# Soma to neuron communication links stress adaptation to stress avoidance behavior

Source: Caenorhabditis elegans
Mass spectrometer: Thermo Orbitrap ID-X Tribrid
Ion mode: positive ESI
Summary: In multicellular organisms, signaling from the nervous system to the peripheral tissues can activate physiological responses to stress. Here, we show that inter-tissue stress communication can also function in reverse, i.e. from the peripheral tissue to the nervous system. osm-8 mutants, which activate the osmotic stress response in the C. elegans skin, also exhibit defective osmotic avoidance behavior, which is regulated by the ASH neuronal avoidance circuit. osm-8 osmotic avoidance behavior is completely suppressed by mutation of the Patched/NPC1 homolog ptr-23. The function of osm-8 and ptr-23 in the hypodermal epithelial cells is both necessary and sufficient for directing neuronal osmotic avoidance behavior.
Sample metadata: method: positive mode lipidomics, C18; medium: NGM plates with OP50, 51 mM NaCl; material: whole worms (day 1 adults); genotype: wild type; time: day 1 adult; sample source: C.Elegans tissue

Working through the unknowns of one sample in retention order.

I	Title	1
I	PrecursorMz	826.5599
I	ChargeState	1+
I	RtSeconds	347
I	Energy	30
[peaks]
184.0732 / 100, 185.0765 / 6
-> Tentative composition C45H81NO10P+. Class: Glycerophospholipids.
Possible structures for C45H80NO10P [M+H]+ (probability): CCCCCCCCCCCCCCCCC(=O)OCC(COP(=O)([O-])OCC[N+](C)(C)C)OC(=O)CCCC=CCC1C=CC(=O)C1C=CC(O)CCCCC 0.13; CCCCCCCCCCCCCCCCC(=O)OC(COC(=O)CCCC=CCC1C=CC(=O)C1C=CC(O)CCCCC)COP(=O)([O-])OCC[N+](C)(C)C 0.07; other 0.80
Fragment ions: 184.0732: C5H15NO4P+

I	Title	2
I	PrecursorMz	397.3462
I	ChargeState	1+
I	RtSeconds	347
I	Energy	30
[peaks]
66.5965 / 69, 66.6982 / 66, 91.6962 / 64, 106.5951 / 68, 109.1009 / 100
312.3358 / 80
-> Tentative composition C28H45O+. This ion alone may not settle the call. Much of the strong signal is not assigned to this ion. The spectrum may be mixed.

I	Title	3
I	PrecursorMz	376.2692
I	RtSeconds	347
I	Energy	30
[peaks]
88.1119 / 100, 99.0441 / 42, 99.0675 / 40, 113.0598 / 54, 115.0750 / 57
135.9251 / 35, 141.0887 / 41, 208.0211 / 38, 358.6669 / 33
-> Tentative composition C19H38NO6+. A better scan would help confirm this. The spectrum may be mixed.
Fragment ions: 115.0750: C6H11O2+; 113.0598: C6H9O2+; 99.0441: C5H7O2+; 88.1119: C5H14N+

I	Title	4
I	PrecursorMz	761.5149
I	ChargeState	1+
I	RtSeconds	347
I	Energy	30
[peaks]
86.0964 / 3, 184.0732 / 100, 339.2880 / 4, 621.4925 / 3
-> A weak lead: PS 34:2, C40H74NO10P, [M+H]+. What was isolated is the M+1 isotope of that ion.

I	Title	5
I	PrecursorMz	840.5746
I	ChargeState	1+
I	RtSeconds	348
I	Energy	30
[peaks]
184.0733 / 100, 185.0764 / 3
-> Tentative composition C46H83NO10P+. Class: Glycerophospholipids.
Possible structures for C46H83NO10P [M+H]+ (probability): CCCCCC=CCC1OC1CCCCCCCC(=O)OC(COC(=O)CCCCCCCCCCc1oc(CCC)c(C)c1C)COP(=O)(O)OCC[N+](C)(C)C 0.04; CCCCCC=CCC1OC1CCCCCCCC(=O)OC(COC(=O)CCCCCCCCc1oc(CCCCC)c(C)c1C)COP(=O)(O)OCC[N+](C)(C)C 0.04; CCCCCC=CCC1OC1CCCCCCCC(=O)OCC(COP(=O)(O)OCC[N+](C)(C)C)OC(=O)CCCCCCCCCCc1oc(CCC)c(C)c1C 0.04; CCCCCC1OC1CC=CCCCCCCCC(=O)OCC(COP(=O)(O)OCC[N+](C)(C)C)OC(=O)CCCCCCCCCCc1oc(CCC)c(C)c1C 0.03; other 0.85
Fragment ions: 184.0733: C5H15NO4P+

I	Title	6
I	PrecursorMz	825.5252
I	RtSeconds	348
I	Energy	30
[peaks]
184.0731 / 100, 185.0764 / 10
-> Tentative composition C46H76NNaO8P+. Class: Glycerophospholipids. What was isolated is the M+1 isotope of that ion. The spectrum may be mixed.

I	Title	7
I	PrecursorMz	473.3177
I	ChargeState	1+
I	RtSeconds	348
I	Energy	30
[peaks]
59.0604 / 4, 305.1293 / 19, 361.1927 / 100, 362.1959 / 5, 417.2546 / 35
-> Tentative composition C29H46O3P+. Class: Benzene and substituted derivatives.
Possible structures for C29H45O3P [M+H]+ (probability): CC(C)(C)c1ccc(OP(C)(=O)Oc2ccc(C(C)(C)C)cc2C(C)(C)C)c(C(C)(C)C)c1 0.30; bis(2,4-ditert-butylphenyl) methyl phosphite, COP(Oc1ccc(C(C)(C)C)cc1C(C)(C)C)Oc1ccc(C(C)(C)C)cc1C(C)(C)C 0.11; Cc1cc(C(C)(C)C)c(OP(O)Oc2ccc(C(C)(C)C)cc2C(C)(C)C)c(C(C)(C)C)c1 0.04; Cc1cc(C(C)(C)C)cc(C(C)(C)C)c1OP(O)Oc1ccc(C(C)(C)C)cc1C(C)(C)C 0.03; other 0.52
Fragment ions: 417.2546: C25H38O3P+ (C4H8 lost); 361.1927: C21H30O3P+ (C8H16 lost); 305.1293: C17H22O3P+ (C12H24 lost)

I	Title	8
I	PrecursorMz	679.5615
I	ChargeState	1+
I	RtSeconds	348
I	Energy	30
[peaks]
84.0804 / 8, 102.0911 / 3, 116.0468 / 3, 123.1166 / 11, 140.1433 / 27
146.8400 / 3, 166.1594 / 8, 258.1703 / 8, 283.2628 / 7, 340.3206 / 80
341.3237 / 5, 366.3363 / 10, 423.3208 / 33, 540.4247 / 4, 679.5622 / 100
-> C40H75N2O6+; most likely C40H74N2O6 as [M+H]+. No structure assigned.
Fragment ions: 679.5622: C40H75N2O6+ (precursor); 540.4247: C31H58NO6+ (C9H17N lost); 423.3208: C24H43N2O4+; 366.3363: C23H44NO2+; 340.3206: C21H42NO2+; 283.2628: C18H35O2+; 258.1703: C13H24NO4+; 166.1594: C11H20N+; 140.1433: C9H18N+; 123.1166: C9H15+; 84.0804: C5H10N+

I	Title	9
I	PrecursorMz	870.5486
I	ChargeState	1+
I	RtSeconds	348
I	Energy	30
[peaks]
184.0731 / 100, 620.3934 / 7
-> Tentative composition C46H81NO12P+. A better scan would help confirm this.
Possible structures for C46H81NO12P [M+H]+ (probability): CCCCCC(O)C=CC1C(=O)CC(O)C1CCCCCCC(=O)OC(COC(=O)CCCCCCCCc1oc(CCC)c(C)c1C)COP(=O)(O)OCC[N+](C)(C)C 0.09; CCCCCC(O)C=CC1C(=O)CC(O)C1CCCCCCC(=O)OCC(COP(=O)(O)OCC[N+](C)(C)C)OC(=O)CCCCCCCCc1oc(CCC)c(C)c1C 0.05; other 0.86
Fragment ions: 184.0731: C5H15NO4P+

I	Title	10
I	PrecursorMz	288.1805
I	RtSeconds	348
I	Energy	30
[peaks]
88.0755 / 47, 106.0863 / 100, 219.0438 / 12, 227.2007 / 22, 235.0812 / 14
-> C14H26NO5+; most likely C14H25NO5 as [M+H]+. No structure assigned. A better scan would help confirm this. The spectrum may be mixed.
Possible structures for C14H25NO5 [M+H]+ (probability): O=C(O)CC1(CC(=O)N(CCO)CCO)CCCCC1 0.28; other 0.72
Fragment ions: 106.0863: C4H12NO2+ (C10H14O3 lost); 88.0755: C4H10NO+

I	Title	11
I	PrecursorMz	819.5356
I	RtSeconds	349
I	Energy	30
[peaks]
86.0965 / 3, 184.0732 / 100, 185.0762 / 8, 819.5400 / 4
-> Probably PC 38:8;O, C46H76NO9P, as [M+H]+. What was isolated is the M+1 isotope of that ion.

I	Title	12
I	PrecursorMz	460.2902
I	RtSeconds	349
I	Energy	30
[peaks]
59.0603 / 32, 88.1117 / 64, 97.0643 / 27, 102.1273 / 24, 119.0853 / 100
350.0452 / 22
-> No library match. Formula: undetermined. By mass alone: 119.0853 C9H11+, 102.1273 C6H16N+, 97.0643 C6H9O+, 88.1117 C5H14N+, 59.0603 C2H7N2+. The spectrum may be mixed.

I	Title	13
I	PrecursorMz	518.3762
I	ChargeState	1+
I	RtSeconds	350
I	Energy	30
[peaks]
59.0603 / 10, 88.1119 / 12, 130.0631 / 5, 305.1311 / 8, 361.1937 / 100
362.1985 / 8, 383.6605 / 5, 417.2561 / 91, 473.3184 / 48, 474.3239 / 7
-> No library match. Formula candidates: C30H52N3O2S+ 0.09. Precursor loses C2H7N to 473.3184. By mass alone: 88.1119 C5H14N+, 59.0603 C2H7N2+.

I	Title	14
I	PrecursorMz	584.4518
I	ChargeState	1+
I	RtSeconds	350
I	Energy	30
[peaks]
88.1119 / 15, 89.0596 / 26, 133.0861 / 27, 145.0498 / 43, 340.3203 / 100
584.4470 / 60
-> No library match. Formula: undetermined. By mass alone: 133.0861 C6H13O3+, 89.0596 C4H9O2+, 88.1119 C5H14N+.

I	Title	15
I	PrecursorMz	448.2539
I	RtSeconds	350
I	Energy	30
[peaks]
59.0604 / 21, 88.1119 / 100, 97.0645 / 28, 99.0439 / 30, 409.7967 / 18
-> Tentative composition C21H38NO9+. A better scan would help confirm this. The spectrum may be mixed.
Fragment ions: 99.0439: C5H7O2+; 97.0645: C6H9O+; 88.1119: C5H14N+

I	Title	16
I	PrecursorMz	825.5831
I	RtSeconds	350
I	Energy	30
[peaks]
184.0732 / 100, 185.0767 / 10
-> Probably PC 38:5;O, C46H82NO9P, as [M+H]+. What was isolated is the M+1 isotope of that ion. The spectrum may be mixed.

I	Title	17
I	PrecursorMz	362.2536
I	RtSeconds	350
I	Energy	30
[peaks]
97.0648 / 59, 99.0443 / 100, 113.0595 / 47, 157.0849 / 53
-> Tentative composition C18H36NO6+. The spectrum may be mixed.
Fragment ions: 157.0849: C8H13O3+; 113.0595: C6H9O2+; 99.0443: C5H7O2+; 97.0648: C6H9O+

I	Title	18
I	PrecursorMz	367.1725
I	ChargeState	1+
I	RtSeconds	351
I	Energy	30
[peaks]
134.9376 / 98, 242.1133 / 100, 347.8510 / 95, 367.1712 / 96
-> The ion is C17H28NaO7+. This ion alone may not settle the call. The spectrum may be mixed.

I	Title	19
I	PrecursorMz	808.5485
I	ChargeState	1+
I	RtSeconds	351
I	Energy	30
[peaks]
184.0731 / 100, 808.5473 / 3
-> Tentative composition C45H79NO9P+.
Fragment ions: 808.5473: C45H79NO9P+ (precursor); 184.0731: C5H15NO4P+

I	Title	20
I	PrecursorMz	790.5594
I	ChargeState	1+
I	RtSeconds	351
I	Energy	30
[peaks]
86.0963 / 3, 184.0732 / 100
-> Probably PC 34:2;O2, C42H80NO10P, as [M+H]+.
Fragment ions: 184.0732: C5H15NO4P+

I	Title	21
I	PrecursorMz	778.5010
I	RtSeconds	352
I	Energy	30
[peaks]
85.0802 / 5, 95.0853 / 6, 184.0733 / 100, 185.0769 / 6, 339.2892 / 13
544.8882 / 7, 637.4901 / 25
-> Tentative composition C43H73NO9P+.
Fragment ions: 339.2892: C21H39O3+; 184.0733: C5H15NO4P+; 95.0853: C7H11+

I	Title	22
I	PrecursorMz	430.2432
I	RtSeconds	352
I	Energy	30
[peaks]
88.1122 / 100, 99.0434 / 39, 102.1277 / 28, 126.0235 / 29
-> Tentative composition C21H36NO8+. This ion alone may not settle the call. The spectrum may be mixed.
Fragment ions: 102.1277: C6H16N+; 99.0434: C5H7O2+; 88.1122: C5H14N+

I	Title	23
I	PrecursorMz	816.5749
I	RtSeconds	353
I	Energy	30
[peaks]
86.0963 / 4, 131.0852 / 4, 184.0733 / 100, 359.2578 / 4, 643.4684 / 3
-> Probably PC 36:3;O2, C44H82NO10P, as [M+H]+. The spectrum may be mixed.
Fragment ions: 184.0733: C5H15NO4P+

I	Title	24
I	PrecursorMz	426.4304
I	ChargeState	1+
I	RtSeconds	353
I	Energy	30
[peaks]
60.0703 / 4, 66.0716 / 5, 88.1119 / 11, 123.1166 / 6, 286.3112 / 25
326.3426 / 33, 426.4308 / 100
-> Tentative composition C27H56NO2+.

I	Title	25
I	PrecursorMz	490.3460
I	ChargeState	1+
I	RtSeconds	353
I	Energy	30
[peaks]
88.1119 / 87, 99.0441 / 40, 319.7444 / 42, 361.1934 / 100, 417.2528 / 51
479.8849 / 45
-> Tentative composition C29H49NO3P+. This ion alone may not settle the call. The spectrum may be mixed.
